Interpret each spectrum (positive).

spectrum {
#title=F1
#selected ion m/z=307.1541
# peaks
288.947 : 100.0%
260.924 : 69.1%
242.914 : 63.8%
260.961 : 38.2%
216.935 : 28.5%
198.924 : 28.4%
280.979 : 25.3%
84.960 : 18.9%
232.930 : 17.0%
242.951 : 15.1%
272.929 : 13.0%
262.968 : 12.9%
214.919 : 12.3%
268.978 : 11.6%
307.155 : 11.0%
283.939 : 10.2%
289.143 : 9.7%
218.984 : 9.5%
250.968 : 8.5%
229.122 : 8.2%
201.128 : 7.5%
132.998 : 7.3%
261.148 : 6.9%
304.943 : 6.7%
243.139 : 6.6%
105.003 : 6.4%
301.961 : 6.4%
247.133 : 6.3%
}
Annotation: Ion formula probably C17H23O5+. Much of the strong signal is not assigned to this ion. Eluted at 0.5 min.

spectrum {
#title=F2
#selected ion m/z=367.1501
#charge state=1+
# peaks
230.081 : 100.0% "C13H12NO3+"
229.099 : 50.0%
367.148 : 49.1% "C17H23N2O7+ precursor"
156.081 : 46.2% "C11H10N+"
247.110 : 45.0%
144.081 : 37.5% "C10H10N+"
188.071 : 35.0% "C11H10NO2+"
202.086 : 34.2%
332.114 : 34.0% "C17H18NO6+ (loss of H2O + NH3)"
184.076 : 28.1% "C12H10NO+"
258.113 : 25.9% "C15H16NO3+"
170.060 : 24.2% "C11H8NO+"
130.065 : 19.5% "C9H8N+"
120.081 : 17.2% "C8H10N+"
350.128 : 16.8%
168.081 : 16.0% "C12H10N+"
314.103 : 13.9% "C17H16NO5+ (loss of 2 H2O + NH3)"
212.071 : 13.5%
133.101 : 13.1%
160.075 : 12.9% "C10H10NO+"
159.117 : 12.5% "C12H15+"
171.116 : 12.4%
349.138 : 12.3%
182.059 : 12.0% "C9H10O4+•"
121.066 : 11.7% "C8H9O+"
161.097 : 11.6% "C11H13O+"
123.081 : 11.5% "C8H11O+"
276.124 : 11.3% "C15H18NO4+ (loss of C2H5NO3)"
}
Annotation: Likely 1-beta-D-Glucopyranosyl-L-tryptophan, NC(Cc1cn(C2OC(CO)C(O)C(O)C2O)c2ccccc12)C(=O)O or a close isomer (C17H22N2O7, [M+H]+). Eluted at 1.5 min.
Candidates for C17H22N2O7 [M+H]+, with the chance of each: 30% Tryptophan 2-C-mannoside, NC(Cc1c(C2OC(CO)C(O)C(O)C2O)[nH]c2ccccc12)C(=O)O | 12% O=C(O)C1Cc2c([nH]c3ccccc23)C(C(O)C(O)C(O)C(O)CO)N1 | 10% 1-beta-D-Glucopyranosyl-L-tryptophan, NC(Cc1cn(C2OC(CO)C(O)C(O)C2O)c2ccccc12)C(=O)O | 48% none of these

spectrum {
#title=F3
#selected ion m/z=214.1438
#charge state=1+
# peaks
214.143 : 100.0% "C11H20NO3+ precursor"
196.133 : 36.6% "C11H18NO2+ (loss of H2O)"
136.112 : 33.9% "C9H14N+ (loss of C2H6O3)"
119.086 : 19.9% "C9H11+ (loss of C2H9NO3)"
154.123 : 16.1% "C9H16NO+ (loss of C2H4O2)"
149.941 : 15.3%
133.101 : 11.3%
142.086 : 10.1% "C7H12NO2+ (loss of C4H8O)"
178.122 : 9.6% "C11H16NO+ (loss of 2 H2O)"
131.930 : 5.9%
149.961 : 5.1%
105.070 : 4.6% "C8H9+"
196.096 : 4.4%
93.070 : 4.3% "C7H9+"
95.086 : 4.0% "C7H11+"
91.054 : 3.7% "C7H7+"
128.070 : 3.5% "C6H10NO2+ (loss of C5H10O)"
95.049 : 3.4% "C6H7O+"
196.077 : 3.2%
151.074 : 3.1%
140.070 : 3.1%
154.085 : 3.0%
179.070 : 2.8%
102.001 : 2.7%
81.070 : 2.7% "C6H9+"
196.169 : 2.7%
88.040 : 2.5% "C3H6NO2+"
179.106 : 2.4%
}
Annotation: C11H20NO3+; most likely C11H19NO3 as [M+H]+. No structure assigned. Eluted at 2.3 min.

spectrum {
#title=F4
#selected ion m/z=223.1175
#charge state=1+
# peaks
103.076 : 100.0% "C5H11O2+"
117.055 : 39.8% "C5H9O3+"
103.039 : 35.8% "C4H7O3+"
205.101 : 9.0%
135.081 : 8.9%
205.138 : 7.9%
105.070 : 7.8% "C8H9+"
177.127 : 7.7%
149.096 : 7.4%
163.111 : 7.3%
107.086 : 6.5% "C8H11+"
87.045 : 6.3% "C4H7O2+"
159.117 : 6.1%
121.101 : 5.7%
93.070 : 5.6% "C7H9+"
91.055 : 5.4% "C7H7+"
167.070 : 5.4%
178.085 : 5.3%
163.075 : 5.1%
95.049 : 4.9% "C6H7O+"
177.090 : 4.8%
89.060 : 4.8% "C4H9O2+"
145.102 : 4.8%
119.085 : 4.7%
97.065 : 4.6% "C6H9O+"
165.091 : 4.6%
150.092 : 4.1%
133.065 : 4.0%
}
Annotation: C9H19O6+; most likely C9H18O6 as [M+H]+. No structure assigned. This scan alone may not settle the call. Eluted at 2.8 min.

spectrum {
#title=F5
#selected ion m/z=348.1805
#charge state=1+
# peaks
348.182 : 100.0% "C19H26NO5+ precursor"
176.107 : 12.1% "C11H14NO+"
136.062 : 7.9%
330.141 : 2.8%
148.112 : 2.0% "C10H14N+"
313.128 : 1.7%
330.177 : 1.6%
173.129 : 1.6%
95.050 : 1.3% "C6H7O+"
331.129 : 1.3%
147.104 : 1.2% "C10H13N+•"
86.097 : 1.2% "C5H12N+"
307.128 : 1.2%
303.132 : 1.2%
83.050 : 1.1% "C5H7O+"
99.045 : 1.0% "C5H7O2+"
288.131 : 0.9%
85.029 : 0.9% "C4H5O2+"
109.065 : 0.9% "C7H9O+"
111.045 : 0.8% "C6H7O2+"
312.127 : 0.8%
152.071 : 0.8% "C8H10NO2+"
151.076 : 0.8% "C9H11O2+"
189.091 : 0.8% "C12H13O2+"
302.146 : 0.8%
137.060 : 0.8% "C8H9O2+"
270.157 : 0.8%
110.061 : 0.8% "C6H8NO+"
}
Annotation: Ion formula probably C19H26NO5+. Eluted at 2.7 min.

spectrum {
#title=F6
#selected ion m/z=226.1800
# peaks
226.180 : 100.0% "C13H24NO2+ precursor"
208.170 : 60.8% "C13H22NO+ (loss of H2O)"
208.097 : 15.6%
137.060 : 11.3%
208.134 : 2.6%
162.007 : 2.1%
84.081 : 2.0%
198.134 : 1.8%
180.102 : 1.8%
84.960 : 1.8%
209.082 : 1.7%
190.158 : 1.7%
124.076 : 1.6%
183.111 : 1.5%
185.069 : 1.5%
166.086 : 1.5%
170.103 : 1.5%
162.091 : 1.4%
81.071 : 1.4%
166.123 : 1.4%
161.945 : 1.3%
109.065 : 1.3%
103.076 : 1.2%
}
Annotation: Ion formula probably C13H24NO2+. This ion alone may not settle the call. Eluted at 3.0 min.

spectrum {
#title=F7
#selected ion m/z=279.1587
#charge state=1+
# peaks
149.023 : 100.0% "C8H5O3+"
219.057 : 98.1%
261.148 : 91.8%
233.116 : 91.6%
279.160 : 90.9% "C16H23O4+ precursor"
173.096 : 89.7% "C12H13O+"
159.117 : 85.1% "C12H15+"
219.101 : 70.9% "C13H15O3+ (loss of C3H8O)"
191.107 : 65.0% "C12H15O2+ (loss of C4H8O2)"
187.111 : 63.4%
261.111 : 63.3%
119.086 : 62.2% "C9H11+"
233.154 : 62.0% "C15H21O2+ (loss of CH2O2)"
145.101 : 60.2%
201.127 : 58.9% "C14H17O+ (loss of C2H6O3)"
219.138 : 57.4% "C14H19O2+ (loss of C2H4O2)"
133.101 : 57.3%
135.080 : 56.1% "C9H11O+"
177.091 : 54.9% "C11H13O2+"
243.137 : 54.3%
173.132 : 50.4% "C13H17+"
205.123 : 50.4% "C13H17O2+ (loss of C3H6O2)"
215.107 : 49.6% "C14H15O2+ (loss of C2H8O2)"
121.101 : 49.1%
131.085 : 48.6% "C10H11+"
149.097 : 48.6% "C10H13O+"
215.143 : 48.0% "C15H19O+ (loss of CH2O2 + H2O)"
147.080 : 44.0% "C10H11O+"
}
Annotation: C16H23O4+; most likely C16H22O4 as [M+H]+. No structure assigned. Eluted at 0.2 min.

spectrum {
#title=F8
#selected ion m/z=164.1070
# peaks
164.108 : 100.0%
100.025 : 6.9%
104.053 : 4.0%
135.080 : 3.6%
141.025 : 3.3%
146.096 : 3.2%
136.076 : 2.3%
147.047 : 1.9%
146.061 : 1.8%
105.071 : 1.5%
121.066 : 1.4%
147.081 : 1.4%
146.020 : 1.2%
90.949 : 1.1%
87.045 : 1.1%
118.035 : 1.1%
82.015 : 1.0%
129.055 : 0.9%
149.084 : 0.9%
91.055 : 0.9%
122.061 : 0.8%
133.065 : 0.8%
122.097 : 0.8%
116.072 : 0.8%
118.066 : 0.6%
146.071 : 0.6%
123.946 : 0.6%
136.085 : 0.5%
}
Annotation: C10H14NO+; most likely C10H13NO as [M+H]+. No structure assigned. Eluted at 1.4 min.

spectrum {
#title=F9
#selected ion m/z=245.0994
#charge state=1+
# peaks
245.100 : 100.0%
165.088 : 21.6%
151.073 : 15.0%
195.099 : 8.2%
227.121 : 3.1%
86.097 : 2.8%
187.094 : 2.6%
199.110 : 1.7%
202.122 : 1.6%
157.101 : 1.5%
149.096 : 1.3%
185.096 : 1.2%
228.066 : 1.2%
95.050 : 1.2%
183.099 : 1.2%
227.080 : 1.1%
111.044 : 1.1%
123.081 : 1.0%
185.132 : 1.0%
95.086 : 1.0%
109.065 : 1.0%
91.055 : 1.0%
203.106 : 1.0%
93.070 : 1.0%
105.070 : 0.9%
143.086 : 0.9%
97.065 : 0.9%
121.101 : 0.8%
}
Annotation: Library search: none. No confident formula. Fragments with one fitting formula: 95.050 C6H7O+. Eluted at 2.9 min.

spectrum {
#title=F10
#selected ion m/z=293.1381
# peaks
251.915 : 100.0%
293.140 : 96.4% "C16H21O5+ precursor"
275.128 : 76.4% "C16H19O4+ (loss of H2O)"
187.112 : 58.3% "C13H15O+"
229.122 : 56.7% "C15H17O2+ (loss of CH2O2 + H2O)"
247.133 : 53.5% "C15H19O3+ (loss of CH2O2)"
159.117 : 50.1% "C12H15+"
215.107 : 49.9% "C14H15O2+ (loss of C2H6O3)"
275.164 : 49.8%
173.096 : 44.1% "C12H13O+"
233.116 : 43.9%
205.122 : 41.7% "C13H17O2+ (loss of C3H4O3)"
145.101 : 34.8%
119.086 : 34.7% "C9H11+"
201.127 : 34.5% "C14H17O+ (loss of C2H4O4)"
229.158 : 34.1%
215.142 : 33.1%
247.169 : 31.8%
123.081 : 31.5% "C8H11O+"
173.133 : 30.8% "C13H17+"
191.107 : 30.2% "C12H15O2+"
257.154 : 30.2%
133.101 : 29.3%
161.096 : 29.2% "C11H13O+"
131.086 : 29.0% "C10H11+"
177.090 : 27.7% "C11H13O2+"
219.137 : 27.6%
135.081 : 27.3% "C9H11O+"
}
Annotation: Composition C16H21O5+; not identified further. Eluted at 0.5 min.

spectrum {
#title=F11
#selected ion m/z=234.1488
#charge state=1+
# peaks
234.148 : 100.0% "C14H20NO2+ precursor"
210.950 : 5.5%
140.071 : 4.3% "C7H10NO2+ (loss of C7H10)"
110.060 : 4.0% "C6H8NO+"
157.086 : 3.3%
152.070 : 3.1% "C8H10NO2+ (loss of C6H10)"
125.060 : 2.9% "C7H9O2+"
84.960 : 2.8%
98.061 : 2.5% "C5H8NO+"
216.139 : 2.4% "C14H18NO+ (loss of H2O)"
142.086 : 2.3% "C7H12NO2+ (loss of C7H8)"
228.961 : 2.1%
139.039 : 1.8%
216.102 : 1.6%
184.060 : 1.6%
184.096 : 1.6%
202.107 : 1.6%
199.096 : 1.2%
124.076 : 1.2% "C7H10NO+"
95.049 : 1.2% "C6H7O+"
128.070 : 1.2% "C6H10NO2+"
99.044 : 1.1% "C5H7O2+"
83.050 : 1.1% "C5H7O+"
190.121 : 1.1%
97.065 : 1.1% "C6H9O+"
192.101 : 1.0%
111.044 : 1.0% "C6H7O2+"
109.065 : 1.0% "C7H9O+"
}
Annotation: Composition C14H20NO2+; not identified further. Eluted at 1.7 min.

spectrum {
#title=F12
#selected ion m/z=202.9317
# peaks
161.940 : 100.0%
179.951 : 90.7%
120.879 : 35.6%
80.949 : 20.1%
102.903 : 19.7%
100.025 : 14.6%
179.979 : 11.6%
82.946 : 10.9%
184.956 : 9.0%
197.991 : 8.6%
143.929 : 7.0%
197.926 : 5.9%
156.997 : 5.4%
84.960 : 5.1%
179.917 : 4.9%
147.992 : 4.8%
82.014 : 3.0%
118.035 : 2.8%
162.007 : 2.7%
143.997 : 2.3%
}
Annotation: Reads as inorganic or metal-containing ion. Eluted at 0.7 min.

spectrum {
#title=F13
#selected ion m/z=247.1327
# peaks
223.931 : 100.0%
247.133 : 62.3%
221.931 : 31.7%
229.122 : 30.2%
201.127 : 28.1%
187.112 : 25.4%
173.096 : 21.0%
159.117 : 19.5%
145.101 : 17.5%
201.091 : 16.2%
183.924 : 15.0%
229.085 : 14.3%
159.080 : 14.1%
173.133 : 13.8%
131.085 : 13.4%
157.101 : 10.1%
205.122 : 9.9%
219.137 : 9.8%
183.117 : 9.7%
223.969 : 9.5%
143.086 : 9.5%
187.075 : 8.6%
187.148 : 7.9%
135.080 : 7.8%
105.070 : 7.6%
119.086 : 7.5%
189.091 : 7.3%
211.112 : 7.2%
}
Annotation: Composition C15H19O3+; not identified further. Eluted at 0.5 min.

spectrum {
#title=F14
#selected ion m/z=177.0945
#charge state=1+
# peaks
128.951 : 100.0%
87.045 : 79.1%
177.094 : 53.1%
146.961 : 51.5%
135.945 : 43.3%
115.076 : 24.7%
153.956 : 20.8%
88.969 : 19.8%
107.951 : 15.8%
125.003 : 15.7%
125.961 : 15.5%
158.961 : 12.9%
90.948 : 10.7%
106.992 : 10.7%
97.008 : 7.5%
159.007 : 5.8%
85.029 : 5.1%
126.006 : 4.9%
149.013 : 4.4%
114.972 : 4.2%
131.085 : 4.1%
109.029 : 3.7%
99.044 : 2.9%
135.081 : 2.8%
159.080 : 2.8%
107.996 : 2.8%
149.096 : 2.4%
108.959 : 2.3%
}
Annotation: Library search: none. No confident formula. Fragments with one fitting formula: 115.076 C6H11O2+, 87.045 C4H7O2+. Eluted at 0.9 min.

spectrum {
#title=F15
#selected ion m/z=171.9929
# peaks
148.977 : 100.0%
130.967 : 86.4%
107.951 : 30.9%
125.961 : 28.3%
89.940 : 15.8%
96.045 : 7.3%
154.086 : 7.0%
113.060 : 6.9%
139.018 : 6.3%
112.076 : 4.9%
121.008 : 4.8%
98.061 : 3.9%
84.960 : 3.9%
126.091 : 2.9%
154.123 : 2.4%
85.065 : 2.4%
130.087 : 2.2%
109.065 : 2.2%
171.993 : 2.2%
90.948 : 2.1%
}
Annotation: Reads as inorganic or metal-containing ion. Eluted at 1.6 min.

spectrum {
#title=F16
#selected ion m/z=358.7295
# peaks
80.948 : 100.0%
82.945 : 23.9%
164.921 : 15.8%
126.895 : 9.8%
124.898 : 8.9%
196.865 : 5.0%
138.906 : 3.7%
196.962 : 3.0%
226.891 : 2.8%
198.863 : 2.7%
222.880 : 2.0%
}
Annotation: Reads as inorganic or metal-containing ion. Eluted at 0.7 min.

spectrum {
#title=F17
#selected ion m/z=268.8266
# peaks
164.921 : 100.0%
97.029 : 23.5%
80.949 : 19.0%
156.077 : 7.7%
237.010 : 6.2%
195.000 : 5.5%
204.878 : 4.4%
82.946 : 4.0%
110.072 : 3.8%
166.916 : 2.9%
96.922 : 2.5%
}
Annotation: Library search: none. No confident formula. Eluted at 0.6 min.

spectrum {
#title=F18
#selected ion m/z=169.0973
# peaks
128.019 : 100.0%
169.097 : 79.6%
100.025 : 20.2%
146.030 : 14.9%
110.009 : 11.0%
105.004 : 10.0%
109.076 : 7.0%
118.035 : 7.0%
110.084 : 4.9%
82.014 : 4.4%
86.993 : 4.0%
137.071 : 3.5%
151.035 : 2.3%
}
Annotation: Ion formula probably C8H13N2O2+. Much of the strong signal is not assigned to this ion. Eluted at 0.7 min.

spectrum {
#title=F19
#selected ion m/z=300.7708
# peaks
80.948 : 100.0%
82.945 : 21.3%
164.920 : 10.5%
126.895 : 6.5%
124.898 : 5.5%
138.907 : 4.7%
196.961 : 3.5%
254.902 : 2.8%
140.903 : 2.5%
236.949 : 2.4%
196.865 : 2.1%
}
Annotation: Reads as inorganic or metal-containing ion. Eluted at 0.8 min.

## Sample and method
Source given for the study: environmental samples
Mass spectrometer: Q Exactive
Preparation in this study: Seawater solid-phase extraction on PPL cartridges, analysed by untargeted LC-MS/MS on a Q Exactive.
Material: coastal sea water DOM
Extract: PPL solid-phase extraction
Dataset: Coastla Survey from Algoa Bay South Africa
